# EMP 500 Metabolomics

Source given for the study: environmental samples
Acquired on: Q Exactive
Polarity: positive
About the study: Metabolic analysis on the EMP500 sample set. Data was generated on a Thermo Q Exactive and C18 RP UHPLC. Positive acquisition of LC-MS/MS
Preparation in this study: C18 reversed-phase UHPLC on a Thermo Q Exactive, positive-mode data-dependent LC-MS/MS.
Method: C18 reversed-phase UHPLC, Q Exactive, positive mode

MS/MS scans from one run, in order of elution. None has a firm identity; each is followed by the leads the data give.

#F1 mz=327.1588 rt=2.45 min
large (> 30 %): 59.0496 [C3H7O+] 89.0597 93.0699 [C7H9+] 99.0440 [C5H7O2+] 107.0855 [C8H11+] 109.0648 [C7H9O+] 123.0804 [C8H11O+] 125.0961 [C8H13O+] 133.0648 [C9H9O+] 133.0859 137.0597 [C8H9O2+] 163.0753 [C10H11O2+] 163.1116 [C11H15O+] 291.1952
Annotation: Best ion formula, uncertain: C20H23O4+.

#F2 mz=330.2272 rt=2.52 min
large (> 30 %): 109.1012 [C8H13+] 125.0597 [C7H9O2+] 151.0754 [C9H11O2+] 195.1013 213.1120 [C11H17O4+] 277.1793 [C17H25O3+ (loss of 2 H2O + NH3)]
medium (5–30 %): 107.0855 [C8H11+] 137.0597 [C8H9O2+] 153.0910 [C9H13O2+] 167.1066 [C10H15O2+] 167.1430 [C11H19O+] 189.0910 227.1067 287.1271
Annotation: Ion C17H32NO5+, likely [M+NH4]+ of C17H28O5; structure open.

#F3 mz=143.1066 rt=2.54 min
large (> 30 %): 55.0547 [C4H7+ (loss of C4H8O2)] 71.0494 [C4H7O+ (loss of C4H8O)] 79.0180 83.0856 [C6H11+ (loss of C2H4O2)] 85.0649 [C5H9O+ (loss of C3H6O)] 88.0232 97.1012 [C7H13+ (loss of CH2O2)] 107.0855 [C8H11+ (loss of 2 H2O)] 125.0961 [C8H13O+ (loss of H2O)]
medium (5–30 %): 69.0338 [C4H5O+ (loss of C4H10O)] 69.0702 [C5H9+ (loss of C3H6O2)] 70.0129 81.0700 [C6H9+ (loss of C2H6O2)] 84.9598
Annotation: Ion C8H15O2+, likely [M+H]+ of C8H14O2; structure open.

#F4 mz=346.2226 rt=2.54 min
large (> 30 %): 59.0496 [C3H7O+] 60.0448 71.0494 [C4H7O+] 97.1012 [C7H13+] 107.0855 [C8H11+] 125.0961 [C8H13O+] 143.1067 [C8H15O2+]
medium (5–30 %): 81.0700 [C6H9+] 85.0649 [C5H9O+] 95.0855 [C7H11+] 99.0440 [C5H7O2+] 125.0598 [C7H9O2+] 127.0753 [C7H11O2+] 130.1227
Annotation: Best ion formula, uncertain: C17H32NO6+.

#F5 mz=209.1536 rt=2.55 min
large (> 30 %): 71.0494 [C4H7O+] 93.0699 [C7H9+] 99.0440 [C5H7O2+] 99.0804 [C6H11O+] 105.0699 [C8H9+] 109.0648 [C7H9O+] 109.1012 [C8H13+] 119.0855 [C9H11+ (loss of C4H10O2)] 133.1011 [C10H13+ (loss of C3H8O2)] 145.1012 [C11H13+ (loss of C2H8O2)] 151.1117 [C10H15O+ (loss of C3H6O)] 153.0910 [C9H13O2+ (loss of C4H8)] 163.1117 [C11H15O+ (loss of C2H6O)] 191.1066
Annotation: Ion C13H21O2+, likely [M+H]+ of C13H20O2; structure open.

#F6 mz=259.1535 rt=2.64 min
large (> 30 %): 97.1010 [C7H13+] 125.0959 [C8H13O+] 189.1119 [C9H17O4+ (loss of C4H6O)]
medium (5–30 %): 55.0546 [C4H7+] 57.0339 [C3H5O+] 67.0545 [C5H7+] 79.0543 [C6H7+] 83.0855 [C6H11+] 107.0854 [C8H11+] 135.0802 [C9H11O+] 153.0908 [C9H13O2+] 171.1013 [C9H15O3+ (loss of C4H8O2)] 203.1274 [C10H19O4+ (loss of C3H4O)] 259.1534 [precursor]
Annotation: Ion C13H23O5+, likely [M+H]+ of C13H22O5; structure open. Class: Fatty Acyls.
Possible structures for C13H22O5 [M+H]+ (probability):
- COC(=O)CCCCCCCC(=O)OCC1CO1 (in silico) 5%
- 9-[(3-methyloxiran-2-yl)methoxy]-9-oxononanoic acid, CC1OC1COC(=O)CCCCCCCC(=O)O 4%
- 10-(oxiran-2-ylmethoxy)-10-oxodecanoic acid, O=C(O)CCCCCCCCC(=O)OCC1CO1 3%
- something else 88%

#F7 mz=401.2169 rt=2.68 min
large (> 30 %): 97.0648 [C6H9O+] 125.0961 [C8H13O+] 139.0753 [C8H11O2+] 245.1381 [C12H21O5+]
medium (5–30 %): 55.0183 [C3H3O+] 55.0547 [C4H7+] 83.0856 [C6H11+] 93.0699 [C7H9+] 97.1011 [C7H13+] 99.0440 [C5H7O2+] 107.0854 [C8H11+] 111.0804 [C7H11O+] 167.0703 [C9H11O3+] 189.1120 [C9H17O4+]
Annotation: Best ion formula, uncertain: C20H33O8+. This spectrum alone may not be enough to confirm it.

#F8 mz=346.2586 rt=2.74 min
large (> 30 %): 59.0496 [C3H7O+] 83.0856 [C6H11+] 107.0855 [C8H11+] 123.0804 [C8H11O+] 125.0597 [C7H9O2+] 125.0960 [C8H13O+] 127.1117 [C8H15O+] 151.0754 [C9H11O2+] 155.1067 [C9H15O2+] 189.1273 [C13H17O+] 211.1692 [C13H23O2+] 275.2000 [C18H27O2+ (loss of H9NO3)] 293.2105 [C18H29O3+ (loss of 2 H2O + NH3)] 311.2211 [C18H31O4+ (loss of H2O + NH3)]
Annotation: Ion C18H36NO5+, likely [M+NH4]+ of C18H32O5; structure open.

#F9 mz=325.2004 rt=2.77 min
large (> 30 %): 71.0494 [C4H7O+] 85.0285 [C4H5O2+] 93.0698 [C7H9+] 95.0855 [C7H11+] 99.0440 [C5H7O2+] 107.0854 [C8H11+] 109.0648 [C7H9O+] 119.0856 [C9H11+] 123.0803 [C8H11O+] 125.0960 [C8H13O+] 133.1010 [C10H13+] 183.1016 [C10H15O3+] 289.1788 [C18H25O3+ (loss of 2 H2O)] 306.2053
Annotation: Ion C18H29O5+, likely [M+H]+ of C18H28O5; structure open.

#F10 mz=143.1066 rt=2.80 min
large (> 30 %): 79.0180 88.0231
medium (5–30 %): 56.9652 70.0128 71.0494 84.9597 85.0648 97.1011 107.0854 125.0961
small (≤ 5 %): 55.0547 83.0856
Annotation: Ion C8H15O2+, likely [M+H]+ of C8H14O2; structure open. Much of the strong signal is not assigned to this ion.

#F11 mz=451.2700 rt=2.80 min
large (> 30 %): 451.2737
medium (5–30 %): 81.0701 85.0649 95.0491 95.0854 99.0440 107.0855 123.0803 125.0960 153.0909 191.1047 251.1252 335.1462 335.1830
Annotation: Low-mass fragments fit 107.0855 C8H11+, 99.0440 C5H7O2+, 95.0854 C7H11+, 85.0649 C5H9O+, 81.0701 C6H9+.

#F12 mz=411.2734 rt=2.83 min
large (> 30 %): 59.0496 [C3H7O+] 71.0494 [C4H7O+] 85.0648 [C5H9O+] 93.0699 [C7H9+] 95.0855 [C7H11+] 99.0440 [C5H7O2+] 107.0855 [C8H11+] 109.0648 [C7H9O+] 123.0804 [C8H11O+] 125.0960 [C8H13O+] 139.0753 [C8H11O2+] 143.1066 [C8H15O2+] 227.1273 [C12H19O4+]
medium (5–30 %): 135.0804 [C9H11O+]
Annotation: Ion C23H39O6+, likely [M+H]+ of C23H38O6; structure open.

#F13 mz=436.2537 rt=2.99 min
large (> 30 %): 83.0856 [C6H11+] 125.0960 [C8H13O+] 175.0964 [C8H15O4+] 189.1120 [C9H17O4+] 213.1120 [C11H17O4+] 227.1277 [C12H19O4+] 231.1225 [C11H19O5+] 245.1380 [C12H21O5+] 401.2164 [C20H33O8+ (loss of H2O + NH3)]
medium (5–30 %): 97.1011 [C7H13+] 111.0803 [C7H11O+] 157.0858 [C8H13O3+] 171.1015 [C9H15O3+] 383.2059 [C20H31O7+ (loss of 2 H2O + NH3)]
Annotation: Best ion formula, uncertain: C20H38NO9+.

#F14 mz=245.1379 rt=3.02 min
large (> 30 %): 83.0856 [C6H11+] 97.1012 [C7H13+] 107.0856 [C8H11+] 125.0960 [C8H13O+] 189.1121 [C9H17O4+ (loss of C3H4O)] 226.1803 245.1372 [precursor]
medium (5–30 %): 55.0547 [C4H7+] 67.0545 [C5H7+] 81.0699 [C6H9+] 93.0698 [C7H9+] 121.1011 [C9H13+] 180.1745 227.1835
Annotation: Best ion formula, uncertain: C12H21O5+.

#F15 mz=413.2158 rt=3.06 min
large (> 30 %): 81.0700 [C6H9+] 95.0855 [C7H11+] 97.1012 [C7H13+] 107.0854 [C8H11+] 123.0803 [C8H11O+] 125.0960 [C8H13O+] 153.0909 [C9H13O2+] 189.1120 [C9H17O4+] 209.1171 [C12H17O3+] 227.1277 [C12H19O4+] 413.2146 [precursor]
medium (5–30 %): 79.0543 [C6H7+] 141.0909 [C8H13O2+] 297.1689 [C16H25O5+]
Annotation: Best ion formula, uncertain: C19H34NaO8+. Another ion of the same compound would help confirm this.

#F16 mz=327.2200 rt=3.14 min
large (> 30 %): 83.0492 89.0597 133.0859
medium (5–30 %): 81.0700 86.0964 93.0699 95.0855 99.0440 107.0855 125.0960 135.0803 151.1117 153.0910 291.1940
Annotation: Low-mass fragments fit 107.0855 C8H11+, 95.0855 C7H11+, 93.0699 C7H9+, 89.0597 C4H9O2+, 86.0964 C5H12N+, 83.0492 C5H7O+, 81.0700 C6H9+.

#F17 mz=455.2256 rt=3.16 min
large (> 30 %): 455.2250 [precursor]
medium (5–30 %): 125.0960 [C8H13O+] 189.1121 [C9H17O4+] 211.0940 [C9H16NaO4+] 245.1380 [C12H21O5+] 267.1198 [C12H20NaO5+]
small (≤ 5 %): 55.0547 [C4H7+] 83.0856 [C6H11+] 97.1012 [C7H13+] 107.0856 [C8H11+] 111.0805 [C7H11O+] 135.0804 [C9H11O+] 171.1016 [C9H15O3+] 268.1228
Annotation: Best ion formula, uncertain: C21H36NaO9+.

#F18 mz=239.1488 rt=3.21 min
large (> 30 %): 59.0496 [C3H7O+] 89.0597 [C4H9O2+] 105.0335 [C7H5O+] 133.0859 [C6H13O3+] 163.0753
medium (5–30 %): 73.0286 [C3H5O2+] 81.0700 [C6H9+] 95.0490 [C6H7O+] 95.0855 [C7H11+] 109.0648 [C7H9O+] 123.0804 [C8H11O+] 153.0911 [C9H13O2+ (loss of CH10O4)] 195.1228 [C8H19O5+ (loss of C2H4O)] 239.1493 [precursor]
Annotation: [M+H]+ of C10H22O6; best candidate, uncertain: pentaethylene glycol, OCCOCCOCCOCCOCCO.
Possible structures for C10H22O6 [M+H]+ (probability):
- pentaethylene glycol, OCCOCCOCCOCCOCCO 63%
- something else 37%

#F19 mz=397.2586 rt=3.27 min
large (> 30 %): 71.0494 [C4H7O+] 81.0700 [C6H9+] 93.0699 [C7H9+] 95.0855 [C7H11+] 99.0441 [C5H7O2+] 107.0855 [C8H11+] 109.0648 [C7H9O+] 109.1011 [C8H13+] 123.0804 [C8H11O+] 125.0960 [C8H13O+] 127.1117 [C8H15O+] 153.0910 [C9H13O2+] 155.1067 [C9H15O2+] 209.1171 [C12H17O3+]
Annotation: Best ion formula, uncertain: C22H37O6+. Another ion of the same compound would help confirm this.

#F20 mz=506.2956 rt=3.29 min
large (> 30 %): 125.0961 [C8H13O+] 227.1278 [C12H19O4+] 245.1381 [C12H21O5+]
medium (5–30 %): 97.1011 [C7H13+] 107.0855 [C8H11+] 109.1011 [C8H13+] 121.1012 [C9H13+] 163.1119 [C11H15O+] 181.1223 [C11H17O2+] 189.1121 [C9H17O4+] 191.1067 [C12H15O2+] 283.1534 [C15H23O5+] 453.2476 [C24H37O8+ (loss of 2 H2O + NH3)] 471.2586 [C24H39O9+ (loss of H2O + NH3)]
Annotation: Ion C24H44NO10+, likely [M+NH4]+ of C24H40O10; structure open.

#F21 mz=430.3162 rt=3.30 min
large (> 30 %): 93.0699 [C7H9+] 95.0855 [C7H11+] 99.0440 [C5H7O2+] 107.0855 [C8H11+] 121.1011 [C9H13+] 123.0804 [C8H11O+] 125.0961 [C8H13O+] 127.1116 [C8H15O+] 155.1067 [C9H15O2+] 179.1065 [C11H15O2+] 209.1173 [C12H17O3+] 295.2263 [C18H31O3+] 377.2698 [C23H37O4+ (loss of 2 H2O + NH3)] 395.2823
Annotation: Ion C23H44NO6+, likely [M+NH4]+ of C23H40O6; structure open.

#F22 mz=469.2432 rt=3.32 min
large (> 30 %): 83.0856 [C6H11+] 97.1012 [C7H13+] 107.0855 [C8H11+] 125.0961 [C8H13O+] 133.1011 [C10H13+] 189.1118 [C9H17O4+] 227.1275 [C12H19O4+] 469.2405 [precursor]
medium (5–30 %): 55.0547 [C4H7+] 81.0700 [C6H9+] 93.0699 [C7H9+] 99.0441 [C5H7O2+] 161.0960 [C11H13O+] 225.1111 [C12H17O4+]
Annotation: Ion C22H38NaO9+, likely [M+Na]+ of C22H38O9; structure open. A better scan would help confirm this.

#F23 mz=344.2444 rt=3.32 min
large (> 30 %): 59.0496 [C3H7O+] 89.0597 93.0699 [C7H9+] 95.0855 [C7H11+] 107.0855 [C8H11+] 133.0859 167.1067 [C10H15O2+] 172.1696 [C10H22NO+] 291.1948 [C18H27O3+ (loss of 2 H2O + NH3)] 309.2054 [C18H29O4+ (loss of H2O + NH3)]
medium (5–30 %): 81.0700 [C6H9+] 109.1012 [C8H13+] 125.0961 [C8H13O+] 139.0753 [C8H11O2+]
Annotation: Best ion formula, uncertain: C18H34NO5+.

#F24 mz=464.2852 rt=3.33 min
large (> 30 %): 97.1012 [C7H13+] 121.1012 [C9H13+] 125.0961 [C8H13O+] 139.1117 [C9H15O+] 189.1121 [C9H17O4+] 203.1276 [C10H19O4+] 227.1279 [C12H19O4+] 241.1433 [C13H21O4+] 245.1382 [C12H21O5+] 259.1536 [C13H23O5+] 429.2483 [C22H37O8+ (loss of H2O + NH3)]
medium (5–30 %): 81.0700 [C6H9+] 107.0855 [C8H11+] 411.2374 [C22H35O7+ (loss of 2 H2O + NH3)]
Annotation: Best ion formula, uncertain: C22H42NO9+.

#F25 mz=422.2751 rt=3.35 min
large (> 30 %): 83.0856 [C6H11+] 125.0961 [C8H13O+] 203.1276 [C10H19O4+] 259.1536 [C13H23O5+] 387.2374 [C20H35O7+ (loss of H2O + NH3)]
medium (5–30 %): 97.1012 [C7H13+] 107.0855 [C8H11+] 111.0804 [C7H11O+] 129.0909 [C7H13O2+] 135.0803 [C9H11O+] 153.0910 [C9H13O2+] 189.1121 [C9H17O4+] 217.1432 [C11H21O4+] 245.1381 [C12H21O5+]
Annotation: [2M+NH4]+ of C10H18O4; a weak lead is Sebacic acid, O=C(O)CCCCCCCCC(=O)O or something close to it. Another ion of the same compound would help confirm this.

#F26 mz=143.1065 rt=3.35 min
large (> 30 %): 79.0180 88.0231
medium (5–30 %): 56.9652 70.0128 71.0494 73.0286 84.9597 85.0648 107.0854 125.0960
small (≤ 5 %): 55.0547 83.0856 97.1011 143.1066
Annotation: Ion C8H15O2+, likely [M+H]+ of C8H14O2; structure open. Much of the strong signal is not assigned to this ion.

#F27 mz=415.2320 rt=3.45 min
large (> 30 %): 83.0856 89.0597 97.1012 111.0804 125.0961 133.0859 175.0967 415.2332
medium (5–30 %): 55.0547 99.0440 107.0855 189.1120 203.1276 213.1121
Annotation: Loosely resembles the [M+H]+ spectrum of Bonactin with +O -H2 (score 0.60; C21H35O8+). Candidate ion formulas, none certain: C21H35O8+ (100% of fragment height). If C21H35O8+: assigned ions: 213.1121 C11H17O4+, 203.1276 C10H19O4+, 189.1120 C9H17O4+, 175.0967 C8H15O4+, 133.0859 C6H13O3+, 125.0961 C8H13O+, 111.0804 C7H11O+, 107.0855 C8H11+, 99.0440 C5H7O2+, 97.1012 C7H13+, 89.0597 C4H9O2+, 83.0856 C6H11+, 55.0547 C4H7+.

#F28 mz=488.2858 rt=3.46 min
large (> 30 %): 227.1279 [C12H19O4+] 245.1382 [C12H21O5+]
medium (5–30 %): 95.0855 [C7H11+] 97.1012 [C7H13+] 107.0855 [C8H11+] 125.0961 [C8H13O+] 135.1168 [C10H15+] 145.1012 [C11H13+] 163.1118 [C11H15O+] 171.1016 [C9H15O3+] 181.1222 [C11H17O2+] 189.1121 [C9H17O4+] 283.1534 [C15H23O5+] 453.2478 [C24H37O8+ (loss of H2O + NH3)]
Annotation: Best ion formula, uncertain: C24H42NO9+. Another ion of the same compound would help confirm this.

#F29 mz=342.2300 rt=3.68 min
large (> 30 %): 81.0699 [C6H9+] 87.0440 [C4H7O2+] 93.0699 [C7H9+] 95.0855 [C7H11+] 107.0855 [C8H11+] 109.1012 [C8H13+] 125.0960 [C8H13O+] 153.0911 [C9H13O2+] 172.1331 [C9H18NO2+] 342.2278 [precursor]
medium (5–30 %): 83.0856 [C6H11+] 97.1011 [C7H13+] 135.0802 [C9H11O+] 147.1170 [C11H15+]
Annotation: Best ion formula, uncertain: C18H32NO5+.
